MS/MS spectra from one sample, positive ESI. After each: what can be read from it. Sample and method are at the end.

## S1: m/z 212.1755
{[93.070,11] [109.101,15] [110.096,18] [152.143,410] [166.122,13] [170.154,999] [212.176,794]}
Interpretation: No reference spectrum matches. No confident formula. Small ions: 170.154 C10H20NO+, 152.143 C10H18N+. RT = 5.5 min

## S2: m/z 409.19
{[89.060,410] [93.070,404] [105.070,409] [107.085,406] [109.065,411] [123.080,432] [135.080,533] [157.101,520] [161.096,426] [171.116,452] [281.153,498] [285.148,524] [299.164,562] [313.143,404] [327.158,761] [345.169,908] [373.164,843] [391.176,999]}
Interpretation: Likely calcium adduct ion: CaC17H36NO5Cl+. Estimated probability 0.52. RT = 5.9 min

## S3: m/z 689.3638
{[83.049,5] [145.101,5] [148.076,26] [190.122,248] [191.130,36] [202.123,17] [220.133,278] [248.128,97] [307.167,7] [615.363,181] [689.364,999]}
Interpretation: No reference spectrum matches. No confident formula. RT = 5.9 min

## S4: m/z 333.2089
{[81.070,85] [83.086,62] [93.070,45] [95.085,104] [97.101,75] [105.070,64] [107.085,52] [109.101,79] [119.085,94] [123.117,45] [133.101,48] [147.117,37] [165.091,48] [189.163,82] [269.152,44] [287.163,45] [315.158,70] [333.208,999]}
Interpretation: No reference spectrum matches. No confident formula. Small ions: 147.117 C11H15+, 123.117 C9H15+, 119.085 C9H11+, 109.101 C8H13+, 107.085 C8H11+, 105.070 C8H9+, 97.101 C7H13+, 95.085 C7H11+, 93.070 C7H9+, 83.086 C6H11+, 81.070 C6H9+. RT = 5.8 min

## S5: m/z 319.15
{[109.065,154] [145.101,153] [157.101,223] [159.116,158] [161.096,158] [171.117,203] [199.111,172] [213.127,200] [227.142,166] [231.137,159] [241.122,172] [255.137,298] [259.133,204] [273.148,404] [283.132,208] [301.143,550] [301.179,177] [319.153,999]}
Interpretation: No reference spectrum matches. No confident formula. Small ions: 159.116 C12H15+, 157.101 C12H13+, 109.065 C7H9O+. RT = 5.8 min

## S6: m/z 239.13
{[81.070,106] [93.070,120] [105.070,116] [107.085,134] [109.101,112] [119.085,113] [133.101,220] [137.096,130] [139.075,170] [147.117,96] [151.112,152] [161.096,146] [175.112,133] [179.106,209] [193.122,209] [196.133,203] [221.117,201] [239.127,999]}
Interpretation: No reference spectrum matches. No confident formula. Small ions: 147.117 C11H15+, 119.085 C9H11+, 109.101 C8H13+, 107.085 C8H11+, 105.070 C8H9+, 93.070 C7H9+, 81.070 C6H9+. RT = 5.5 min

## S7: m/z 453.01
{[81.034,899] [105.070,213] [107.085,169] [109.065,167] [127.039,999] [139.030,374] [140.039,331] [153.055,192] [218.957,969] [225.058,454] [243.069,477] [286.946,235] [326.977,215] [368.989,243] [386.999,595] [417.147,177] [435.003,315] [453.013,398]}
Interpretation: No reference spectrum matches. No confident formula. Small ions: 153.055 C8H9O3+, 127.039 C6H7O3+, 109.065 C7H9O+, 107.085 C8H11+, 105.070 C8H9+, 81.034 C5H5O+. RT = 5.6 min

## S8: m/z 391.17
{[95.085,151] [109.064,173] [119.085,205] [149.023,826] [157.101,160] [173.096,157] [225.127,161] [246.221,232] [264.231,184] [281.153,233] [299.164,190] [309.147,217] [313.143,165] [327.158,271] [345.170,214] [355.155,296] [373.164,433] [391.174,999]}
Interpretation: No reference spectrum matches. No confident formula. Small ions: 157.101 C12H13+, 119.085 C9H11+, 109.064 C7H9O+, 95.085 C7H11+. RT = 5.8 min

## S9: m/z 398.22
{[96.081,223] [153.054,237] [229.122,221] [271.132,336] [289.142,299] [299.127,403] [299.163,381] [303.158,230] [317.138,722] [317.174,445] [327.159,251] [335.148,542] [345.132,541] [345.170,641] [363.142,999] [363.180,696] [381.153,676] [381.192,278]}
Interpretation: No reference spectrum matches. No confident formula. Small ions: 153.054 C8H9O3+, 96.081 C6H10N+. RT = 5.8 min

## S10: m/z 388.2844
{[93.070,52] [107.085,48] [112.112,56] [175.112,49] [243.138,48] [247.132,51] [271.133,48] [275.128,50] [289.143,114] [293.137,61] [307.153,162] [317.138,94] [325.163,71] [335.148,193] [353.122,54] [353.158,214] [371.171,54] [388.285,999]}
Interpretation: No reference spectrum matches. No confident formula. Small ions: 112.112 C7H14N+, 107.085 C8H11+, 93.070 C7H9+. RT = 5.5 min

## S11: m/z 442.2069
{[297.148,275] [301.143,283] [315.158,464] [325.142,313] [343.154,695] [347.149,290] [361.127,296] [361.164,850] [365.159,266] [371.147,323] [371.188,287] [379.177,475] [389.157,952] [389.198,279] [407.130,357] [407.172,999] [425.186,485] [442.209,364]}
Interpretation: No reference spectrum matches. No confident formula. RT = 5.6 min

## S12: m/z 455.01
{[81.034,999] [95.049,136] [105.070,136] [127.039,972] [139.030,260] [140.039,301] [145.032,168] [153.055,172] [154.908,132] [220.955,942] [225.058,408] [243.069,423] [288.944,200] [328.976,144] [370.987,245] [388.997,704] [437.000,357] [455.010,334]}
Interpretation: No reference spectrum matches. No confident formula. Small ions: 153.055 C8H9O3+, 127.039 C6H7O3+, 105.070 C8H9+, 95.049 C6H7O+, 81.034 C5H5O+. RT = 5.6 min

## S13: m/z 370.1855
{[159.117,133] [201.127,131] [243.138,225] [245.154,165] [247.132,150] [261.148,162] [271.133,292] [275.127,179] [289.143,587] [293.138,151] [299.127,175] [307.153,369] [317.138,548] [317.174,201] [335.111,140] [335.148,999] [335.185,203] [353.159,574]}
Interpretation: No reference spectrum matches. No confident formula. Small ions: 159.117 C12H15+. RT = 5.6 min

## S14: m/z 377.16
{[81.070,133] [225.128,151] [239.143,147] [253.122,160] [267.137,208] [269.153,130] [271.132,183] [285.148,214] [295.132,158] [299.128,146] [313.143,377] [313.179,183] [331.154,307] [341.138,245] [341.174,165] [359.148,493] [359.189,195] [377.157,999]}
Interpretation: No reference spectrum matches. No confident formula. Small ions: 81.070 C6H9+. RT = 5.7 min

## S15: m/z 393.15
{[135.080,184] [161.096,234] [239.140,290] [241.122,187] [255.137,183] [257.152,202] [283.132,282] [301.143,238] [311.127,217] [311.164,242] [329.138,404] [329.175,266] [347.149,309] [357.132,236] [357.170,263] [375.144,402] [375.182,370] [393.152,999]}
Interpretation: Likely calcium adduct ion: CaC15H31NO6S+. Estimated probability 0.64. RT = 5.5 min

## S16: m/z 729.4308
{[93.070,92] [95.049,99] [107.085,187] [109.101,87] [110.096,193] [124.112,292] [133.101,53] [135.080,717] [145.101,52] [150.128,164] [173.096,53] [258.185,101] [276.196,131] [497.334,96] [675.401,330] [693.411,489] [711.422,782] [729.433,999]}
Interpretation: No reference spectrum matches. No confident formula. Small ions: 150.128 C10H16N+, 135.080 C9H11O+, 124.112 C8H14N+, 110.096 C7H12N+, 109.101 C8H13+, 107.085 C8H11+, 95.049 C6H7O+, 93.070 C7H9+. RT = 5.8 min

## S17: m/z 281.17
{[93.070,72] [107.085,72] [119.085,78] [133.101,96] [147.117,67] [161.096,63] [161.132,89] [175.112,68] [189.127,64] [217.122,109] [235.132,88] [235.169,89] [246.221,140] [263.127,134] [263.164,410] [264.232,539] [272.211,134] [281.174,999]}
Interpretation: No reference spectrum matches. No confident formula. Small ions: 161.132 C12H17+, 119.085 C9H11+, 107.085 C8H11+, 93.070 C7H9+. RT = 5.6 min

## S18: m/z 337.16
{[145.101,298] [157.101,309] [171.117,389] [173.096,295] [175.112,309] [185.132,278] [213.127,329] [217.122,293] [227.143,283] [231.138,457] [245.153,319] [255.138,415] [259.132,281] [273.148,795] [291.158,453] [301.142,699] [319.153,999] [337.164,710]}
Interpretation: Likely calcium adduct ion: CaC13H31NO4S+. Estimated probability 0.57. RT = 6.0 min

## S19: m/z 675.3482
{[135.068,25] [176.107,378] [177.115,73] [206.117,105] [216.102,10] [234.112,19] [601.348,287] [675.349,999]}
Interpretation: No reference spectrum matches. No confident formula. RT = 5.6 min

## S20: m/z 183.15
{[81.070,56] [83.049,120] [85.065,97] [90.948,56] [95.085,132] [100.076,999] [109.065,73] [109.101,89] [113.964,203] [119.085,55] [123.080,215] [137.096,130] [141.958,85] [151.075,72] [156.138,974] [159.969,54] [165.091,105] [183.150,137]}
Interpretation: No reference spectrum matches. No confident formula. Small ions: 156.138 C9H18NO+, 137.096 C9H13O+, 123.080 C8H11O+, 109.101 C8H13+, 109.065 C7H9O+, 100.076 C5H10NO+, 95.085 C7H11+, 85.065 C5H9O+, 83.049 C5H7O+, 81.070 C6H9+. RT = 5.8 min

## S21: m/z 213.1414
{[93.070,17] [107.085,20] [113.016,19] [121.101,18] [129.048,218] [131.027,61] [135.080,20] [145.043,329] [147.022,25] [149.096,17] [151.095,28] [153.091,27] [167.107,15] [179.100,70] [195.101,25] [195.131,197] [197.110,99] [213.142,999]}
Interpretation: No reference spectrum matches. No confident formula. Small ions: 121.101 C9H13+, 107.085 C8H11+, 93.070 C7H9+. RT = 5.9 min

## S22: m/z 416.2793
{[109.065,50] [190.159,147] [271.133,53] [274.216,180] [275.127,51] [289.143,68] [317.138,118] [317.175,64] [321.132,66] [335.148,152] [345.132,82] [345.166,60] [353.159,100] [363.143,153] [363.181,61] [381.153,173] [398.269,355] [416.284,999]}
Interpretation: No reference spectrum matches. No confident formula. Small ions: 109.065 C7H9O+. RT = 5.5 min

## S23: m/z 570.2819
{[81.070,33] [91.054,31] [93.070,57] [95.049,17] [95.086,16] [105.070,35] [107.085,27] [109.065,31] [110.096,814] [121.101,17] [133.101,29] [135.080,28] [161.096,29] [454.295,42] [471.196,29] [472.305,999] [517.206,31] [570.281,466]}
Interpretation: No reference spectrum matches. No confident formula. Small ions: 110.096 C7H12N+, 93.070 C7H9+. RT = 6.0 min

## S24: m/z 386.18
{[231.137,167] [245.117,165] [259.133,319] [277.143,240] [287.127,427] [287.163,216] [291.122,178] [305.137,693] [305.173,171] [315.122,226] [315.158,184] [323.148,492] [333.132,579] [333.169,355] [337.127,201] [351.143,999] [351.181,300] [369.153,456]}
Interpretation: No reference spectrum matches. No confident formula. RT = 5.5 min

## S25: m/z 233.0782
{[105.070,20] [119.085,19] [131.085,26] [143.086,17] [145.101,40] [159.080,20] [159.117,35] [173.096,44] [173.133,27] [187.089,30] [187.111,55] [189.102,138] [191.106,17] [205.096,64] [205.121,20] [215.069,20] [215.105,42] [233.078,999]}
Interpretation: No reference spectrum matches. No confident formula. Small ions: 131.085 C10H11+, 119.085 C9H11+, 105.070 C8H9+. RT = 5.7 min
